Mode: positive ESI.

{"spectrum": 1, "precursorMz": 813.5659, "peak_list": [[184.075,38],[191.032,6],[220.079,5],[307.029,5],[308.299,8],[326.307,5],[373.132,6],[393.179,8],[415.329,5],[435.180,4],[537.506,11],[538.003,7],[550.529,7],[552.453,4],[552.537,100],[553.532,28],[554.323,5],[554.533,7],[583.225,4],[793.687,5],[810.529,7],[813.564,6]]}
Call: Best ion formula, uncertain: C41H83NO12P+. What was isolated is the M+1 isotope of that ion. RT = 6.2 min

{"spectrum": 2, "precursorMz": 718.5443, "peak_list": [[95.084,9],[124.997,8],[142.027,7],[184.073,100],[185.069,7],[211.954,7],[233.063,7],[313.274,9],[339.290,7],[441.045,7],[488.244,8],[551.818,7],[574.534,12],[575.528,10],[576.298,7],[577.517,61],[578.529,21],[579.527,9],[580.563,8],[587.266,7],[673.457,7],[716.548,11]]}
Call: Best ion formula, uncertain: C39H77NO8P+. RT = 6.9 min.
Peak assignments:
m/z 95.084 C7H11+
m/z 142.027 C2H9NO4P+
m/z 184.073 C5H15NO4P+
m/z 313.274 C19H37O3+
m/z 339.290 C21H39O3+
m/z 574.534 C34H73NO3P+
m/z 577.517 C37H69O4+
m/z 578.529 C33H73NO4P+

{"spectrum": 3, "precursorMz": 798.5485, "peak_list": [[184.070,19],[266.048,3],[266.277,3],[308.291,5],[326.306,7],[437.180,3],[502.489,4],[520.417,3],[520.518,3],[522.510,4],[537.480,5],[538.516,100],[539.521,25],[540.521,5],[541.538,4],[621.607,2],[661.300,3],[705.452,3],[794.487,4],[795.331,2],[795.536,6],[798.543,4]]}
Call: A weak lead: PI-Cer 34:0;O3, C40H80NO12P, [M+H]+. RT = 7.0 min.
Peak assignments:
m/z 326.306 C20H40NO2+
m/z 538.516 C34H68NO3+
m/z 541.538 C38H69O+
m/z 798.543 C40H81NO12P+ (precursor)

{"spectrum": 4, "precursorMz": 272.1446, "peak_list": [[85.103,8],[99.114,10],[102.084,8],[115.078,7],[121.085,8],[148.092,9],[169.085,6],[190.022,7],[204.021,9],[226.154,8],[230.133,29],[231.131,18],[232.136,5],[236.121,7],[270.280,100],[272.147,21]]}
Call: Neutral losses: C2H2O to 230.133. Fragments with one fitting formula: 121.085 C5H13O3+. RT = 7.9 min

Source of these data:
Organism or sample type: Homo sapiens
Instrument: impact
Run details: clinical group: healthy; method: C18 reverse phase, ESI positive, Maxis Impact HD; material: feces; time: day 24; extract: ethanol-water (9:1)
Dataset: Malawi Legume Study
